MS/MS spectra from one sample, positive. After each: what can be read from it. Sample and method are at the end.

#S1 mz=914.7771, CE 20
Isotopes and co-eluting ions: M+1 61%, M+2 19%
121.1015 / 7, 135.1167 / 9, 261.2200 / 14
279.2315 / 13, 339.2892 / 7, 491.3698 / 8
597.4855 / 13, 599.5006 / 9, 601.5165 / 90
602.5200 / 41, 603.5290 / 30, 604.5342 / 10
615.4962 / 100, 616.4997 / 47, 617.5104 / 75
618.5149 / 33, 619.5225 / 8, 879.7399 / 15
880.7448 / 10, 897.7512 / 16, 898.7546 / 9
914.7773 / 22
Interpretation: Tentative composition C57H104NO7+. Observed at 7.5 min.
Peak assignments: 914.7773 precursor | 898.7546 C56H100NO7+ loss of CH4 | 897.7512 C57H101O7+ loss of NH3 | 879.7399 C57H99O6+ loss of H2O + NH3 | 617.5104 C39H69O5+ | 615.4962 C39H67O5+ | 601.5165 C39H69O4+ | 599.5006 C39H67O4+ | 597.4855 C39H65O4+ | 491.3698 C37H47+ | 339.2892 C21H39O3+ | 279.2315 C18H31O2+ | 261.2200 C18H29O+

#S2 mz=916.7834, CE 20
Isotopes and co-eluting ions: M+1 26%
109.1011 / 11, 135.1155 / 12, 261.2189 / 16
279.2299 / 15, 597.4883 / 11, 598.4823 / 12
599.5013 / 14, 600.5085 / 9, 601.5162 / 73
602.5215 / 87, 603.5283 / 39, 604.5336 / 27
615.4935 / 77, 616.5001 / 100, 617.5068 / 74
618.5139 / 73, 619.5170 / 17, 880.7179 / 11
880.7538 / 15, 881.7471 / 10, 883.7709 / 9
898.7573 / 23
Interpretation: Tentative composition C57H104NO7+. What was isolated is the M+2 isotope of that ion. Observed at 7.5 min.

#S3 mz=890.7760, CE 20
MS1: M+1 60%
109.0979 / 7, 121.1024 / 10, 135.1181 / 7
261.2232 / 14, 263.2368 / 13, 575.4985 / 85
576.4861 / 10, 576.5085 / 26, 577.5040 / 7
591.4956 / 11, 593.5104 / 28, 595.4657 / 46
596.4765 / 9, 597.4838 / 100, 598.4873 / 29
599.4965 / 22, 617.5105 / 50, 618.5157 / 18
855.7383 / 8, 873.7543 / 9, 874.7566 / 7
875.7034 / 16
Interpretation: Ion formula C55H104NO7+; adduct and structure open. This scan alone may not settle the call. Observed at 7.6 min.

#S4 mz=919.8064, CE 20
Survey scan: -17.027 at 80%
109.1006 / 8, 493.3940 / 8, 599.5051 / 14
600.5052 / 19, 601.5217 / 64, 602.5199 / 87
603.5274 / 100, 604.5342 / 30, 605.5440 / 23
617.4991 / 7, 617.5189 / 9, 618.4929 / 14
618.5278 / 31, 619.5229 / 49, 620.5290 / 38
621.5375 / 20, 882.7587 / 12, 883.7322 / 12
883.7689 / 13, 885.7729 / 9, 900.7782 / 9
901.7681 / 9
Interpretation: Tentative composition C61H107O5+. This scan alone may not settle the call. Some main peaks are unassigned, so the spectrum may be mixed. Observed at 7.7 min.

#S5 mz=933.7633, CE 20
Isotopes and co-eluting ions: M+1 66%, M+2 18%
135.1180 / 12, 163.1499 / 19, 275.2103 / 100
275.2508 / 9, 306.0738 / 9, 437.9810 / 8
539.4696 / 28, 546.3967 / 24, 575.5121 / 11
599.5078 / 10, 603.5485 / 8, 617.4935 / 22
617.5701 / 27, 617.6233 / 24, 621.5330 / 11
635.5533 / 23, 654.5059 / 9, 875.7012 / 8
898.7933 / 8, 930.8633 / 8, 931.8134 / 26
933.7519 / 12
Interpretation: Tentative composition C59H101N2O6+. Another ion of the same compound would help confirm this. Confidence 0.81. Observed at 7.7 min.
Peak assignments: 654.5059 C41H68NO5+ | 635.5533 C42H71N2O2+ | 617.6233 C42H81O2+ | 617.5701 C37H77O6+ | 617.4935 C42H65O3+ | 546.3967 C36H52NO3+ | 275.2103 C17H27N2O+

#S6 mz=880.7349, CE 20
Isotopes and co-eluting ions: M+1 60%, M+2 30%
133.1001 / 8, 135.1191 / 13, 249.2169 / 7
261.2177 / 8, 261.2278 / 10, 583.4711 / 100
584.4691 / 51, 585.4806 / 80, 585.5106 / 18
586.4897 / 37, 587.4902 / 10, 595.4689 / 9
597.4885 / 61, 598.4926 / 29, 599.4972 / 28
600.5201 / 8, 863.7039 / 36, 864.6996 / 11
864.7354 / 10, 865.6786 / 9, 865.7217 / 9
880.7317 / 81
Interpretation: No confident formula. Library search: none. Observed at 7.8 min.

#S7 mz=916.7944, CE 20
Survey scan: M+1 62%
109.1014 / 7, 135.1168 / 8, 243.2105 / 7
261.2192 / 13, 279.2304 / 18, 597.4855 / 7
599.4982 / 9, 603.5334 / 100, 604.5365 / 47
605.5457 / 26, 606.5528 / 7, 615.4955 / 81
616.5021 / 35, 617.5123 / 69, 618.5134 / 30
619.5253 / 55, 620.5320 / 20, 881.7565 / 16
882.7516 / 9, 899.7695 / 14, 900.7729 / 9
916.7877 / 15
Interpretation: Tentative composition C57H106NO7+. Observed at 7.8 min.
Peak assignments: 916.7877 precursor | 899.7695 C57H103O7+ loss of NH3 | 882.7516 C56H100NO6+ loss of CH6O | 881.7565 C57H101O6+ loss of H2O + NH3 | 617.5123 C39H69O5+ | 615.4955 C39H67O5+ | 603.5334 C39H71O4+ | 279.2304 C18H31O2+ | 243.2105 C18H27+ | 109.1014 C8H13+

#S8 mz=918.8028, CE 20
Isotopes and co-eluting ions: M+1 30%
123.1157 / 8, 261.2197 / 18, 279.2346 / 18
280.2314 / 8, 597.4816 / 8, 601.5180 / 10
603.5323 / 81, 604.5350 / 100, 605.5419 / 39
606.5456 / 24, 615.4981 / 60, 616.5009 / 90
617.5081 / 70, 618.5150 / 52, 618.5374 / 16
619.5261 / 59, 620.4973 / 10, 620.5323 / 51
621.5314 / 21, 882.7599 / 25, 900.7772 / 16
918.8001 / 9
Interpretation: Ion formula C57H106NO7+; adduct and structure open. What was isolated is the M+2 isotope of that ion. Observed at 7.8 min.

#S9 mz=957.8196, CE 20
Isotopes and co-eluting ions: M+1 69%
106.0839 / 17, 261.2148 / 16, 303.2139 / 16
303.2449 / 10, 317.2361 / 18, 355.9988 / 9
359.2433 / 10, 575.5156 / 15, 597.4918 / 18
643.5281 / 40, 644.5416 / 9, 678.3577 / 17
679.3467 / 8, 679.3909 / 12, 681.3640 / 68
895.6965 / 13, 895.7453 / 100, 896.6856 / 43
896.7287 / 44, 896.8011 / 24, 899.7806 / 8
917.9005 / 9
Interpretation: Tentative composition C59H109N2O7+. Another ion of the same compound would help confirm this. Observed at 7.9 min.

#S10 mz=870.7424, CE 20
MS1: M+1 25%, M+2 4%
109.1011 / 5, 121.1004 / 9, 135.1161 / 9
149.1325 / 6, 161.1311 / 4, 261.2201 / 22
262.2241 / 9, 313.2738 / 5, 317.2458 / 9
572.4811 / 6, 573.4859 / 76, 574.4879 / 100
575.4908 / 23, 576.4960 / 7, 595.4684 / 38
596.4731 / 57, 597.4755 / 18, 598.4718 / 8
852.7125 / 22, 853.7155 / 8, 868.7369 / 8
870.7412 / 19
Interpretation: Ion formula C55H98NO6+; adduct and structure open. What was isolated is the M+2 isotope of that ion. Observed at 7.9 min.

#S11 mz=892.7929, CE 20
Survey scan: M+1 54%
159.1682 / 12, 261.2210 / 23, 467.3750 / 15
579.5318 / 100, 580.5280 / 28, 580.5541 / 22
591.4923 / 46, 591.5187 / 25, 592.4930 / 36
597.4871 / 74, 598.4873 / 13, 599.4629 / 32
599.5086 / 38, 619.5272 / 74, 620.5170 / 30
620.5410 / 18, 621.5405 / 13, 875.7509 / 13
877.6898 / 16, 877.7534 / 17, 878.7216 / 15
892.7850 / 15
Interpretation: Tentative composition C55H106NO7+. Confidence 0.58. Observed at 8.1 min.
Peak assignments: 620.5410 C39H72O5+• | 619.5272 C39H71O5+ | 592.4930 C36H66NO5+ | 591.5187 C34H71O7+ | 580.5280 C36H70NO4+ | 579.5318 C37H71O4+ | 467.3750 C28H51O5+ | 261.2210 C18H29O+

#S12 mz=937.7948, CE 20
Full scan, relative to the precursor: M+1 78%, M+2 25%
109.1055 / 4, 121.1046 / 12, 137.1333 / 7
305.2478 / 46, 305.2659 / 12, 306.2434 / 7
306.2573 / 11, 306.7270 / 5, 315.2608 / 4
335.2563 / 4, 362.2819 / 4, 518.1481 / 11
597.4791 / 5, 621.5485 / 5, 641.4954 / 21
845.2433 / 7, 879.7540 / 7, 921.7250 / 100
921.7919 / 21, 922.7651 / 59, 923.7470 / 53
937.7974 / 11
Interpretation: Ion formula C59H105N2O6+; adduct and structure open. Another ion of the same compound would help confirm this. Some main peaks are unassigned, so the spectrum may be mixed. Observed at 8.2 min.

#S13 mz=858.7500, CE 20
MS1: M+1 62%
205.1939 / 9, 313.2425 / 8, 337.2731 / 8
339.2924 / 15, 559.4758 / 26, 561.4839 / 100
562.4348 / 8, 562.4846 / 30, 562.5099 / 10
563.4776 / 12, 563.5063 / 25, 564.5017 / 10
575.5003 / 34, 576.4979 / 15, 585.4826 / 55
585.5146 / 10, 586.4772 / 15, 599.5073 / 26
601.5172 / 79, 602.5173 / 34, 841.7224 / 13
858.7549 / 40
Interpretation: Ion formula C54H100NO6+; adduct and structure open. Observed at 8.3 min.

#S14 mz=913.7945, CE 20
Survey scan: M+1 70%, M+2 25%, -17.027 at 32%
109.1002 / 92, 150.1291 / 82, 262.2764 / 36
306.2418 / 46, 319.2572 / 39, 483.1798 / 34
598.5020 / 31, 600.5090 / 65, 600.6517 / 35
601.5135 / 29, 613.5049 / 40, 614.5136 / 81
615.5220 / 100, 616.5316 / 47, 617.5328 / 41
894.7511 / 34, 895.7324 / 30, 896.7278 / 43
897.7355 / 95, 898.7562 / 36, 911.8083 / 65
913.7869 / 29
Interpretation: Tentative composition C57H105N2O6+. Another ion of the same compound would help confirm this. Confidence 0.84. Observed at 8.5 min.
Peak assignments: 913.7869 precursor | 616.5316 C39H70NO4+ | 615.5220 C39H69NO4+• | 614.5136 C39H68NO4+ | 613.5049 C39H67NO4+• | 598.5020 C35H68NO6+ | 319.2572 C16H35N2O4+ | 306.2418 C19H32NO2+ | 109.1002 C8H13+

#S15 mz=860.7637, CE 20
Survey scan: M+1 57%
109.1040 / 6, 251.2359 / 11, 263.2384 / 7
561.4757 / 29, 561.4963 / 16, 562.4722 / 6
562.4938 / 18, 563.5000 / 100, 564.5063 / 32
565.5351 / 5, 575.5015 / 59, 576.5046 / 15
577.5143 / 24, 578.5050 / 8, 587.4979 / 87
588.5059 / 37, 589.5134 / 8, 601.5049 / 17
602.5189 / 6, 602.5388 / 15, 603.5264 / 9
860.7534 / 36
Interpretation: Ion formula C54H102NO6+; adduct and structure open. This scan alone may not settle the call. Confidence 0.97. Observed at 8.6 min.
Peak assignments: 602.5388 C35H72NO6+ | 601.5049 C38H67NO4+• | 575.5015 C37H67O4+ | 563.5000 C36H67O4+ | 562.4938 C36H66O4+• | 561.4757 C35H63NO4+• | 263.2384 C18H31O+ | 251.2359 C17H31O+

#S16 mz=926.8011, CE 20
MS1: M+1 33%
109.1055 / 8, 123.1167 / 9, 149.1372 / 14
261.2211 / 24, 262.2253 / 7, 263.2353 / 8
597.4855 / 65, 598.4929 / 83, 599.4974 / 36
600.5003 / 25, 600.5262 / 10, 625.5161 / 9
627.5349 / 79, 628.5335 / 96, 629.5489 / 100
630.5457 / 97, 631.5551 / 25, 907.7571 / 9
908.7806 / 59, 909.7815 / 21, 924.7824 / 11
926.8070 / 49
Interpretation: Ion formula C59H106NO6+; adduct and structure open. What was isolated is the M+2 isotope of that ion. Confidence 0.95. Observed at 8.7 min.

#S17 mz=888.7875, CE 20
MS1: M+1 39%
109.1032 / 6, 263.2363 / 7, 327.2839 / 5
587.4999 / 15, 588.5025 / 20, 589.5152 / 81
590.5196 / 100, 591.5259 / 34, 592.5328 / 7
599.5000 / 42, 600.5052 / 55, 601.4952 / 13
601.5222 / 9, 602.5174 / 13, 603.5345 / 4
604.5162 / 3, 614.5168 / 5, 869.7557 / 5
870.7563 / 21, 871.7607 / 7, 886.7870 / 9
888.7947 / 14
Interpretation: Tentative composition C56H104NO6+. What was isolated is the M+2 isotope of that ion. Observed at 8.7 min.

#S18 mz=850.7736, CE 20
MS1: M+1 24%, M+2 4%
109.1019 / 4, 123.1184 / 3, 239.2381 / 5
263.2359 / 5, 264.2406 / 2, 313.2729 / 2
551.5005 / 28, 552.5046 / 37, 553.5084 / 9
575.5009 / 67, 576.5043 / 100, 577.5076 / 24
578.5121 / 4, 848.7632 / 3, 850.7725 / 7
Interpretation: Ion formula C53H102NO6+; adduct and structure open. What was isolated is the M+2 isotope of that ion. Observed at 8.8 min.

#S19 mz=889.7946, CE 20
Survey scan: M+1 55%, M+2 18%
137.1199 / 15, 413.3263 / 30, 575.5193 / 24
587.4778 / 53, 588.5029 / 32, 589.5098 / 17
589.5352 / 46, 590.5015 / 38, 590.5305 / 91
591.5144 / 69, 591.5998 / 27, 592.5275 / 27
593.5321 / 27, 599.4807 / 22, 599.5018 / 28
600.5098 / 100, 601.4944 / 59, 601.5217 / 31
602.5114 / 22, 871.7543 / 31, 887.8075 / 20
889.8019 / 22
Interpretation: Ion formula C55H105N2O6+; adduct and structure open. Another ion of the same compound would help confirm this. Observed at 8.8 min.

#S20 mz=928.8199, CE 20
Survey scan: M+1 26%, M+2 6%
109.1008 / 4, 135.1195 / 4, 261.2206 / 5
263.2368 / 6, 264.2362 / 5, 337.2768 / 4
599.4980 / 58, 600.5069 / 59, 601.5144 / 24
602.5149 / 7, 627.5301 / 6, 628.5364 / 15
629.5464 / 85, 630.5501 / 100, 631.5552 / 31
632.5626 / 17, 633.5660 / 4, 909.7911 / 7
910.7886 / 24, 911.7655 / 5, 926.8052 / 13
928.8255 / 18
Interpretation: Ion formula C59H108NO6+; adduct and structure open. What was isolated is the M+2 isotope of that ion. Observed at 9.0 min.

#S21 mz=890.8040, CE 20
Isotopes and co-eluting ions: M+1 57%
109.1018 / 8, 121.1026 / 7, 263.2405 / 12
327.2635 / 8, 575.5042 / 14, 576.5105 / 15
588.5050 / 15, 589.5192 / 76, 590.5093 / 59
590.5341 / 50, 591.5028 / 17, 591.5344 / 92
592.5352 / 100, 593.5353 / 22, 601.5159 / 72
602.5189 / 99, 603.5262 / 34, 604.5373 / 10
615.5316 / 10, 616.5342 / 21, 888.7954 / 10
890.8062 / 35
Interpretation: Ion formula C56H106NO6+; adduct and structure open. What was isolated is the M+2 isotope of that ion. Observed at 9.1 min.

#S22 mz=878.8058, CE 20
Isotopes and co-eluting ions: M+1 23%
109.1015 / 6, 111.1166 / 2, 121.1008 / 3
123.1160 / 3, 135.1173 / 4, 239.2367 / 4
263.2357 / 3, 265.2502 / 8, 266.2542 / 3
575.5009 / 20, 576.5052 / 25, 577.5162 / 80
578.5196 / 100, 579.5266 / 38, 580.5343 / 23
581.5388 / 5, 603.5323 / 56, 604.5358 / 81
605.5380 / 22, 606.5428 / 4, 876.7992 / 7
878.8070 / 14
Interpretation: Ion formula C55H106NO6+; adduct and structure open. What was isolated is the M+2 isotope of that ion. Observed at 9.2 min.

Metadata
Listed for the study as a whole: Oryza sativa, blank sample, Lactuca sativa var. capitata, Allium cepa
Mass spectrometer: Waters Xevo G2 Q-Tof
Sample: tissue: seed; organism: Glycine max
Title: Food lipidomics for 155 agricultural plant products
